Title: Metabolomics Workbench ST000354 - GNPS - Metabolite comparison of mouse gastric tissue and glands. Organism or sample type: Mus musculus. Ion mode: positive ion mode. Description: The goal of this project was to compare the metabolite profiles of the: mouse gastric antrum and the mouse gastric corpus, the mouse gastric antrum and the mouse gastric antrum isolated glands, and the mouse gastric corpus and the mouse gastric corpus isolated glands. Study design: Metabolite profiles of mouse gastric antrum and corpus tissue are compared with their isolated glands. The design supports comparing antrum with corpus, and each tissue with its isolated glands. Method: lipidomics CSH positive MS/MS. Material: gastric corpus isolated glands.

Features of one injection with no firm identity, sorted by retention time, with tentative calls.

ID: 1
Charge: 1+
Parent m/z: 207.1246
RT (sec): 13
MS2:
(82.0659 0.02)
(83.0603 0.04) C4H7N2+
(84.9594 0.39)
(94.0644 0.02)
(109.0656 0.03)
(124.0871 0.13) C6H10N3+ (loss of C4H5NO)
(125.9859 0.23)
(133.0843 0.02)
(137.0677 0.02)
(138.1051 0.02)
(148.0859 0.08) C8H10N3+ (loss of C2H5NO)
(149.0700 0.05) C8H9N2O+ (loss of C2H6N2)
(149.0810 0.05)
(149.1056 0.03)
(150.0655 0.12) C7H8N3O+ (loss of C3H7N)
(150.1059 0.02)
(151.0879 0.02)
(152.0832 0.02)
(165.1141 1.00) C8H13N4+ (loss of C2H2O)
(166.0972 0.24) C8H12N3O+ (loss of C2H3N)
(166.1147 0.13)
(167.0999 0.06)
(167.1275 0.03)
(173.0795 0.03)
(179.1209 0.03)
(190.0985 0.05)
(192.0883 0.05)
(207.1236 0.68) precursor
$$$$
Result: Ion formula probably C10H15N4O+. This scan alone may not settle the call.

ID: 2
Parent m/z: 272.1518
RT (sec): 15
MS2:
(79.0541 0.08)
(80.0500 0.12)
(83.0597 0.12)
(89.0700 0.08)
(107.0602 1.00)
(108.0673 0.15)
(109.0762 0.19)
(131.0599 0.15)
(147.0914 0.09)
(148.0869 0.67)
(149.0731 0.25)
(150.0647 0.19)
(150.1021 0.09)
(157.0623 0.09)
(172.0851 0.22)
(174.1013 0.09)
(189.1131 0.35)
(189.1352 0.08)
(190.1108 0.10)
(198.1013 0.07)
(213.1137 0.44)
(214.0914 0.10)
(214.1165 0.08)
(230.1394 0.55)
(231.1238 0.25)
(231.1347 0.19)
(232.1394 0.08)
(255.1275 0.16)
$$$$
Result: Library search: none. Candidate ion formulas, none certain: C14H18N5O+ 0.53. Top candidate: [M+H]+ of C14H17N5O. If C14H18N5O+: main product ions: 231.1238 C12H15N4O+, 230.1394 C12H16N5+, 213.1137 C12H13N4+, 189.1131 C10H13N4+, 150.1021 C8H12N3+, 148.0869 C8H10N3+, 147.0914 C9H11N2+, 131.0599 C8H7N2+, 109.0762 C6H9N2+, 107.0602 C6H7N2+, 83.0597 C4H7N2+, 80.0500 C5H6N+, 79.0541 C6H7+.

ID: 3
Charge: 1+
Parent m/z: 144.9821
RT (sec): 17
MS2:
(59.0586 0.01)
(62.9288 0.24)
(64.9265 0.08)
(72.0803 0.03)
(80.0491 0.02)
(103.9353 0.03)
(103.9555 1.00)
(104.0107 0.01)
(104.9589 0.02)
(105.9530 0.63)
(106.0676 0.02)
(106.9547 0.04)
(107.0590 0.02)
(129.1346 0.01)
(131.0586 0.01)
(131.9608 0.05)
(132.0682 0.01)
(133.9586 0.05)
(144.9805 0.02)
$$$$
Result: Likely inorganic or metal-containing ion.

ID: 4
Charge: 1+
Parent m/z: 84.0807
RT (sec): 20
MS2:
(55.0407 0.35)
(57.0685 0.52)
(58.0283 0.38)
(58.0660 1.00) C3H8N+ (loss of C2H2)
(67.0292 0.23)
(68.0487 0.78) C4H6N+ (loss of CH4)
(68.0708 0.03)
(70.0283 0.59)
(70.0546 0.44)
(70.0655 0.42) C4H8N+ (loss of CH2)
(72.0680 0.34)
(84.0802 0.49) precursor
$$$$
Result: Ion formula probably C5H10N+.
Candidates, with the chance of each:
  0.11 2,3-Dihydro-3-methyl-1H-pyrrole, CC1C=CNC1 as [M+H]+
  0.05 1,1-dimethyl-2-methylideneaziridin-1-ium, C=C1C[N+]1(C)C as [M]+
  0.04 1-Methylpyrrolinium, C[N+]1=CCCC1 as [M]+
  0.80 not listed

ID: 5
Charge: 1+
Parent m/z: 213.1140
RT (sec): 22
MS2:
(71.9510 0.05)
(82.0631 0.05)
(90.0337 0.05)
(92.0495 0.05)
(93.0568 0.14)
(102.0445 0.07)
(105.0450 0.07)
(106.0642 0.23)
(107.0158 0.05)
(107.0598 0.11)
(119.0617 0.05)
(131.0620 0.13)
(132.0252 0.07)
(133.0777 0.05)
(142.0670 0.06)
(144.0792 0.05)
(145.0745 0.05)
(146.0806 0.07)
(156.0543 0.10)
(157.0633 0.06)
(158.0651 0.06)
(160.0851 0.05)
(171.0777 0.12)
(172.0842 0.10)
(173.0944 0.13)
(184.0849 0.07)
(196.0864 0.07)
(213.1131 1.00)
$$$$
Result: Ion formula probably C12H13N4+.

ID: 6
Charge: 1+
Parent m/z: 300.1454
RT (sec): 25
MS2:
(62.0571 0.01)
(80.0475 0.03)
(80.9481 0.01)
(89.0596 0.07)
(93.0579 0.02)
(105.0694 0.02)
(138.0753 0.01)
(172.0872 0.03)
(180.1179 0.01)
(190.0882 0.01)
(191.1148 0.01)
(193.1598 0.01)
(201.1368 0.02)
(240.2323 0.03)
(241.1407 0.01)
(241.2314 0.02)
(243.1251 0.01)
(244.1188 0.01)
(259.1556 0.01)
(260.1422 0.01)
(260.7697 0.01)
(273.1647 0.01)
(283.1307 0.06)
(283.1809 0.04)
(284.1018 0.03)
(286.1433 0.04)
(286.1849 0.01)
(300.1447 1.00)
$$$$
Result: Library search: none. Formula: undetermined. Small ions: 105.0694 C8H9+, 89.0596 C4H9O2+.

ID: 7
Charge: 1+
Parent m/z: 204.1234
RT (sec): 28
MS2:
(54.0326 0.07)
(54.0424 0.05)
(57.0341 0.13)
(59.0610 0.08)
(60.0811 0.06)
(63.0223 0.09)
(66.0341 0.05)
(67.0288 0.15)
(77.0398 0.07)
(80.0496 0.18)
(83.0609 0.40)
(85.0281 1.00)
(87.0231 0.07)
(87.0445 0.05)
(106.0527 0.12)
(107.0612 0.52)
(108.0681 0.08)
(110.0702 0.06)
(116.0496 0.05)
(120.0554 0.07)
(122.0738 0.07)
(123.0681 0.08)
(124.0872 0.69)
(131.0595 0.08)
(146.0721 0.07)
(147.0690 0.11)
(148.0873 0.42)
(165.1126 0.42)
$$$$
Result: The ion is C9H18NO4+.

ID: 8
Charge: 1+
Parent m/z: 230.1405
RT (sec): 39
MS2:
(66.0334 0.50) C4H4N+
(68.0486 0.12) C4H6N+
(79.0537 0.11) C6H7+
(80.0496 0.30) C5H6N+
(82.0643 0.23) C5H8N+
(90.0339 0.14) C6H4N+
(104.0482 0.15)
(105.0450 0.16) C6H5N2+
(107.0611 0.86) C6H7N2+
(108.0631 0.11)
(121.0782 0.15)
(124.0873 1.00) C6H10N3+
(131.0601 0.40) C8H7N2+ (loss of C4H9N3)
(132.0667 0.23)
(145.0746 0.23)
(148.0868 0.74) C8H10N3+ (loss of C4H6N2)
(149.0818 0.20) C7H9N4+ (loss of C5H7N)
(157.0620 0.13)
(171.0801 0.14)
(172.0865 0.50) C10H10N3+ (loss of C2H6N2)
(173.0883 0.27)
(186.1012 0.11)
(189.1131 0.92) C10H13N4+ (loss of C2H3N)
(190.0990 0.19)
(190.1136 0.14)
(213.1137 0.74) C12H13N4+ (loss of NH3)
(214.1136 0.16)
(230.1400 0.38) precursor
$$$$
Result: Ion formula probably C12H16N5+.

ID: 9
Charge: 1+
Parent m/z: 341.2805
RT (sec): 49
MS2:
(56.0220 0.24)
(56.0569 0.29)
(60.0808 0.33) C3H10N+
(72.0891 0.32)
(81.0702 0.22) C6H9+
(83.0862 0.69) C6H11+
(85.0227 0.15)
(89.0626 0.15)
(90.0635 0.21)
(97.0999 0.39)
(100.1121 0.21) C6H14N+
(101.0595 0.12) C5H9O2+
(124.0863 0.20)
(126.0899 0.33)
(136.0842 0.17)
(160.0750 0.10) C10H10NO+
(163.1222 0.23) C10H15N2+
(165.0739 0.21)
(197.9812 0.17)
(198.1856 1.00) C12H24NO+
(214.0174 0.14)
(216.1962 0.64) C12H26NO2+
(266.1025 0.09)
(269.1012 0.24)
(275.1657 0.10)
(282.1288 0.10)
(282.1712 0.15)
(325.1971 0.13)
$$$$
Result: [M+H]+ of C19H36N2O3; probably CUDA (internal standard), O=C(O)CCCCCCCCCCCNC(=O)NC1CCCCC1 or a near isomer.
Candidates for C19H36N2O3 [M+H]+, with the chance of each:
  0.45 CUDA (internal standard), O=C(O)CCCCCCCCCCCNC(=O)NC1CCCCC1
  0.55 not listed

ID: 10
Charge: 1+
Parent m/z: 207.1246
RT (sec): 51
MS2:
(56.0495 0.05) C3H6N+
(59.0587 0.06)
(66.0339 0.15) C4H4N+
(67.0540 0.08) C5H7+
(80.0514 0.05)
(81.0453 0.04) C4H5N2+
(83.0605 0.31) C4H7N2+
(84.0556 0.05) C3H6N3+
(84.9600 1.00)
(85.9620 0.04)
(96.0674 0.05)
(107.0600 0.40) C6H7N2+
(108.0629 0.06)
(108.0793 0.04)
(109.0759 0.06) C6H9N2+ (loss of C4H6N2O)
(110.0814 0.04)
(115.0550 0.05)
(123.0806 0.24) C8H11O+ (loss of C2H4N4)
(124.0868 0.93) C6H10N3+ (loss of C4H5NO)
(125.0871 0.06)
(137.0934 0.07)
(147.0804 0.12)
(148.0885 0.22)
(149.1063 0.05) C9H13N2+ (loss of CH2N2O)
(150.0643 0.04)
(163.0979 0.07) C8H11N4+ (loss of C2H4O)
(164.1164 0.04)
(165.1152 0.18)
$$$$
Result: The ion is C10H15N4O+.

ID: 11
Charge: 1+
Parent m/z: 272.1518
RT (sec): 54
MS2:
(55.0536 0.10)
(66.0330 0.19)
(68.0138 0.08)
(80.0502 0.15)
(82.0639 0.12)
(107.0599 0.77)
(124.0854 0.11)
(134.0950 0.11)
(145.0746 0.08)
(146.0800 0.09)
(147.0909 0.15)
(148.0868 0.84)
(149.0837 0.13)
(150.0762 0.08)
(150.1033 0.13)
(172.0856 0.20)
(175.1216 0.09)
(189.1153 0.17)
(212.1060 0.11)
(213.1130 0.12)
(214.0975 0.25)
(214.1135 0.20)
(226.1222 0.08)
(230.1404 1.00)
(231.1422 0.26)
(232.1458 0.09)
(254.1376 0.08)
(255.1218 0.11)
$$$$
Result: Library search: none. Candidate ion formulas, none certain: C14H18N5O+ 0.75. Top candidate: [M+H]+ of C14H17N5O. If C14H18N5O+: main product ions: 230.1404 C12H16N5+, 214.0975 C12H12N3O+, 213.1130 C12H13N4+, 150.1033 C8H12N3+, 148.0868 C8H10N3+, 147.0909 C9H11N2+, 107.0599 C6H7N2+, 80.0502 C5H6N+, 68.0138 C3H2NO+, 66.0330 C4H4N+, 55.0536 C4H7+. Mass differences fit C2H2O to 230.1404.

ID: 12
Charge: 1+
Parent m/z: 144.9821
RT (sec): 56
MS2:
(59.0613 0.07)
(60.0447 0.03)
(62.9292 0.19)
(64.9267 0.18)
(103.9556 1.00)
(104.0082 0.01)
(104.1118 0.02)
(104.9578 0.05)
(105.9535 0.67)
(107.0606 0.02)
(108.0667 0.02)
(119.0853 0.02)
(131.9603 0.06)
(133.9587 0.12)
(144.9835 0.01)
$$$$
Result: Likely inorganic or metal-containing ion.

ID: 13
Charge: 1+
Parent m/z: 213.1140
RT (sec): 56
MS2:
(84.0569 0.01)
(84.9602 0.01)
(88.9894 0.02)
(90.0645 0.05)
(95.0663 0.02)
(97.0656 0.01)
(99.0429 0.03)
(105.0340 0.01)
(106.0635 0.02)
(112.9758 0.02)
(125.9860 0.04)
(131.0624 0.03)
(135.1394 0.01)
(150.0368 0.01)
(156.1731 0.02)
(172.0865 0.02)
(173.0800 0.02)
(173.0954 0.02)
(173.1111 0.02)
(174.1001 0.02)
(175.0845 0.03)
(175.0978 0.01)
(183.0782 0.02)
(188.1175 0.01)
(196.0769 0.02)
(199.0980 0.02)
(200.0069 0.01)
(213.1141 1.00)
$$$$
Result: Ion formula probably C12H13N4+. This scan alone may not settle the call.

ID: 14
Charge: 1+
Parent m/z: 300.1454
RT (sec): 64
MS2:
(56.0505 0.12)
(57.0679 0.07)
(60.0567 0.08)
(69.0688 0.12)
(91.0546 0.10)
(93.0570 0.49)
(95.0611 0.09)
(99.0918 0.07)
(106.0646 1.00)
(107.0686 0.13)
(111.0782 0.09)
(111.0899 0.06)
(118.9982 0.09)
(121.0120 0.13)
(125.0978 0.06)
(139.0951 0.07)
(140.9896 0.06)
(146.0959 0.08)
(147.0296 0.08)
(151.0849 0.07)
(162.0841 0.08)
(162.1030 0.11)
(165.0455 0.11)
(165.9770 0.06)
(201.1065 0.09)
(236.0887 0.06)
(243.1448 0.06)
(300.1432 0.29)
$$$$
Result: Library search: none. Candidate ion formulas, none certain: C15H18N5O2+ 0.09. Small ions: 146.0959 C10H12N+, 106.0646 C7H8N+, 99.0918 C5H11N2+, 91.0546 C7H7+.

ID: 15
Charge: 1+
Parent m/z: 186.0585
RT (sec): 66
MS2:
(54.0333 0.01) C3H4N+
(65.0376 0.01) C5H5+
(68.0431 0.01)
(92.0486 0.02) C6H6N+ (loss of C2H6O2S)
(93.0572 0.05) C6H7N+•
(98.9826 0.01)
(103.9534 0.01)
(105.9522 0.01)
(106.0644 0.12) C7H8N+ (loss of CH4O2S)
(107.0635 0.01)
(141.1371 0.01)
(144.9639 0.02)
(145.0746 0.01)
(150.0348 0.01)
(160.0960 0.01)
(168.0466 0.06)
(169.0453 0.01)
(170.0448 0.01)
(171.0667 0.01)
(171.0794 0.01)
(172.0874 0.02)
(186.0584 1.00) precursor
$$$$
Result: C8H12NO2S+; most likely C8H11NO2S as [M+H]+. No structure assigned. This scan alone may not settle the call.
